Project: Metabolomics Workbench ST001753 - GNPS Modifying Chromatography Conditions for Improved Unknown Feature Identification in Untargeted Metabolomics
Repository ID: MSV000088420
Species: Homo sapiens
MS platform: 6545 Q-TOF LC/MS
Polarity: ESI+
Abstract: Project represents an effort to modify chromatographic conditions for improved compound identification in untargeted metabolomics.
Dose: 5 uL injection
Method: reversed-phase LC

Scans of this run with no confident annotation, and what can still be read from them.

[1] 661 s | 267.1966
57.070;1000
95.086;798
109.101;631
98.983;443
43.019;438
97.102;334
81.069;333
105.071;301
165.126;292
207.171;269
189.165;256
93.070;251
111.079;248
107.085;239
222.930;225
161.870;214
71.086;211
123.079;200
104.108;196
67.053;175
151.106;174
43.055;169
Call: Ion C16H27O3+, likely [M+H]+ of C16H26O3; structure open.
Annotated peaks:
- m/z 43.019 C2H3O+
- m/z 43.055 C3H7+
- m/z 57.070 C4H9+
- m/z 67.053 C5H7+
- m/z 71.086 C5H11+
- m/z 81.069 C6H9+
- m/z 93.070 C7H9+
- m/z 95.086 C7H11+
- m/z 97.102 C7H13+
- m/z 105.071 C8H9+
- m/z 107.085 C8H11+
- m/z 109.101 C8H13+
- m/z 111.079 C7H11O+
- m/z 165.126 C11H17O+

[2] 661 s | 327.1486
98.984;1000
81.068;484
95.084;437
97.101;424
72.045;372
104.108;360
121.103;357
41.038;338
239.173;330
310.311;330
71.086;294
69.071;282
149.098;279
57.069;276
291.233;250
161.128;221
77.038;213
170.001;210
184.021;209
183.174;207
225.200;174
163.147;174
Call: Low-mass fragments fit 104.108 C5H14NO+, 97.101 C7H13+, 77.038 C6H5+, 72.045 C3H6NO+, 71.086 C5H11+, 57.069 C4H9+, 41.038 C3H5+.

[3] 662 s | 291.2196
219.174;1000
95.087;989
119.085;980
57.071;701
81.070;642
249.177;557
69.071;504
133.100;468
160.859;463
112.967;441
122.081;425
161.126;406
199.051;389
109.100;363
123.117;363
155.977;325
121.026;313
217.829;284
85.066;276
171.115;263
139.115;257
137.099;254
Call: Low-mass fragments fit 85.066 C5H9O+, 81.070 C6H9+, 69.071 C5H9+, 57.071 C4H9+. Formula candidates: C16H27N4O+, score 0.42.

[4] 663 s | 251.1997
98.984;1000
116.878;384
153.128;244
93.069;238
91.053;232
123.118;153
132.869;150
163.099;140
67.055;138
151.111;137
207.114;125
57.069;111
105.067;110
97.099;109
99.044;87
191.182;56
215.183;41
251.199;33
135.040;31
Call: Tentative composition C16H27O2+. The call may need more than this one scan. Some main peaks are unassigned, so the spectrum may be mixed.

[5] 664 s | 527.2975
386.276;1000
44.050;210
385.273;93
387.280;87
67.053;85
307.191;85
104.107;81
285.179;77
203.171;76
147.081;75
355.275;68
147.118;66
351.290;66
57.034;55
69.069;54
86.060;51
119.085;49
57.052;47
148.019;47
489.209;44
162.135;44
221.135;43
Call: Mass differences fit C2H8NO4P to 386.276. Low-mass fragments fit 104.107 C5H14NO+, 86.060 C4H8NO+, 69.069 C5H9+, 57.034 C3H5O+, 44.050 C2H6N+.

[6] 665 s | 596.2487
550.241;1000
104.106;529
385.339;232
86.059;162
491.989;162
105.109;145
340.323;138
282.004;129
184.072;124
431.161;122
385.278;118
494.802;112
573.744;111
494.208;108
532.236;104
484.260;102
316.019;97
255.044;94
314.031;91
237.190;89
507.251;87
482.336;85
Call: Mass differences fit CH2O2 to 550.241. Low-mass fragments fit 104.106 C5H14NO+.

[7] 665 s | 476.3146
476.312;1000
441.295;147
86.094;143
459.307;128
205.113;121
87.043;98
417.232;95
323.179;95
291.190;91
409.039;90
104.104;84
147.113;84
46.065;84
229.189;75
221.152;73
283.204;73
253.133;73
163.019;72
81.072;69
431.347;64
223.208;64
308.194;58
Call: Low-mass fragments fit 87.043 C4H7O2+, 46.065 C2H8N+.

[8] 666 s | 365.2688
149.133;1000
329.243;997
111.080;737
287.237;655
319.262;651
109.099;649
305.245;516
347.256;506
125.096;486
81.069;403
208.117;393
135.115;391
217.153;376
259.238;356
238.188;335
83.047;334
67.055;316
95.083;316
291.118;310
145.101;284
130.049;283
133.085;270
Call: Mass differences fit CH2O2 to 319.262. Low-mass fragments fit 149.133 C11H17+, 145.101 C11H13+, 67.055 C5H7+.

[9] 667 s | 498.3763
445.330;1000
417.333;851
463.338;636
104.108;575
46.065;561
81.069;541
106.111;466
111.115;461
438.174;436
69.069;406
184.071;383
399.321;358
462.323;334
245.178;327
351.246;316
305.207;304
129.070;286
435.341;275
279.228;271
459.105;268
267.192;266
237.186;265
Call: Mass differences fit H2O + NH3 to 463.338. Low-mass fragments fit 129.070 C10H9+, 81.069 C6H9+, 69.069 C5H9+, 46.065 C2H8N+.

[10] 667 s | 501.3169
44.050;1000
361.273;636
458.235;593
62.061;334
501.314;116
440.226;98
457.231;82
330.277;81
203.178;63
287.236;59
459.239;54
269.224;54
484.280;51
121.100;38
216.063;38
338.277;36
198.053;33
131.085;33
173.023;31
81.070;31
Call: Low-mass fragments fit 62.061 C2H8NO+, 44.050 C2H6N+.

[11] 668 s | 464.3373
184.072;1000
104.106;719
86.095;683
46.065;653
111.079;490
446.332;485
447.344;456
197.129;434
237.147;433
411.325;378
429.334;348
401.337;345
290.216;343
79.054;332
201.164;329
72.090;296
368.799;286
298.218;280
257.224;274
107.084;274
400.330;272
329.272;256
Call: Low-mass fragments fit 104.106 C5H14NO+, 86.095 C5H12N+, 79.054 C6H7+, 46.065 C2H8N+.

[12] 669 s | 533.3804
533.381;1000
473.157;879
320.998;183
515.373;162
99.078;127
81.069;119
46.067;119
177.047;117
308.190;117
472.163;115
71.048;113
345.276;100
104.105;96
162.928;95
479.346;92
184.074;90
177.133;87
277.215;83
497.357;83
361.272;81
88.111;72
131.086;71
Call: Mass differences fit 3 H2O to 479.346. Low-mass fragments fit 131.086 C10H11+, 88.111 C5H14N+, 81.069 C6H9+.

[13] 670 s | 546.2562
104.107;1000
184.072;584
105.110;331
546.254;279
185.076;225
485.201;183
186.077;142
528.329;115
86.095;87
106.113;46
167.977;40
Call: Low-mass fragments fit 104.107 C5H14NO+, 86.095 C5H12N+.

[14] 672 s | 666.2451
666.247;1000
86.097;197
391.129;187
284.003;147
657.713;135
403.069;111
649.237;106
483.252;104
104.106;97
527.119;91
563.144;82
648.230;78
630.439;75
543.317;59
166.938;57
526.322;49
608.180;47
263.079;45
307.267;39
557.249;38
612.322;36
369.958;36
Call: Mass differences fit H2O to 648.230. Low-mass fragments fit 104.106 C5H14NO+, 86.097 C5H12N+.

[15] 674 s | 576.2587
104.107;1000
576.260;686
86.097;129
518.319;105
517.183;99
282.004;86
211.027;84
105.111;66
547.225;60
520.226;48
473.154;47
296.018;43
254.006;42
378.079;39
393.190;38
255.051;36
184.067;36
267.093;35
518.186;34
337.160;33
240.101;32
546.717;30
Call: Low-mass fragments fit 104.107 C5H14NO+, 86.097 C5H12N+.

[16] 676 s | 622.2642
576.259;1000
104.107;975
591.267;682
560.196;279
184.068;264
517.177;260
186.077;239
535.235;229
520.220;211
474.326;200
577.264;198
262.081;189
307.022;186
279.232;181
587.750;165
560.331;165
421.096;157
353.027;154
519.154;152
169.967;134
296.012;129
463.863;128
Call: Mass differences fit CH2O2 to 576.259. Low-mass fragments fit 104.107 C5H14NO+.

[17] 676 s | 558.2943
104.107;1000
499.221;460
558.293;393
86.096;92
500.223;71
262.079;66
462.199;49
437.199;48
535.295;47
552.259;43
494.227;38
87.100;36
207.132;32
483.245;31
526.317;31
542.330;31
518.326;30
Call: A weak lead: LPC 18:2, C26H50NO7P, [M+K]+.
Annotated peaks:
- m/z 86.096 C5H12N+
- m/z 104.107 C5H14NO+
- m/z 462.199 C19H38KNO7P+ (loss of C7H12)
- m/z 499.221 C23H41KO7P+ (loss of C3H9N)
- m/z 558.293 C26H50KNO7P+ (precursor)

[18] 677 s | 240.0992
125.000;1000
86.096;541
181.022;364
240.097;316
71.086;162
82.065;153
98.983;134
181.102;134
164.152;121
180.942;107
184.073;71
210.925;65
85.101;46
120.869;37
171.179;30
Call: Tentative composition C8H19NO5P+. Another ion of the same compound would help confirm this.
Annotated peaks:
- m/z 71.086 C5H11+
- m/z 82.065 C5H8N+
- m/z 85.101 C6H13+
- m/z 86.096 C5H12N+
- m/z 125.000 C2H6O4P+
- m/z 184.073 C5H15NO4P+ (loss of C3H4O)
- m/z 240.097 C8H19NO5P+ (precursor)

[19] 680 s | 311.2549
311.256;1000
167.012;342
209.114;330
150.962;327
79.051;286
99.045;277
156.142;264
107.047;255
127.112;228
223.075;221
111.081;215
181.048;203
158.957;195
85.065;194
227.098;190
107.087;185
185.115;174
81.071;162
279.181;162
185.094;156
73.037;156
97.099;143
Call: Not annotated.

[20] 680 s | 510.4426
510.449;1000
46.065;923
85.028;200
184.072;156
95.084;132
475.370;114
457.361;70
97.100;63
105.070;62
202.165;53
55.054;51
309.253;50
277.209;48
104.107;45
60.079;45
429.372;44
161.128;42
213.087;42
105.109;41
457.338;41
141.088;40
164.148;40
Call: Low-mass fragments fit 105.070 C8H9+, 85.028 C4H5O2+, 55.054 C4H7+, 46.065 C2H8N+.

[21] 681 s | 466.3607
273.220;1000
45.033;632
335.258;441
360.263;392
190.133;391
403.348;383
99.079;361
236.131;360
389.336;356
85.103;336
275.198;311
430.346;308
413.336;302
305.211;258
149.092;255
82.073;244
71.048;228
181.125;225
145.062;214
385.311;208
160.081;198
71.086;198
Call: Low-mass fragments fit 71.086 C5H11+, 45.033 C2H5O+.

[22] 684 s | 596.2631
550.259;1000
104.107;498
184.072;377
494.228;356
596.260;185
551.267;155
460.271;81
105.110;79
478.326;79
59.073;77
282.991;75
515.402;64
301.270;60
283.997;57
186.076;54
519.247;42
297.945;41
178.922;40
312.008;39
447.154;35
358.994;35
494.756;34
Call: Mass differences fit CH2O2 to 550.259. Low-mass fragments fit 104.107 C5H14NO+.
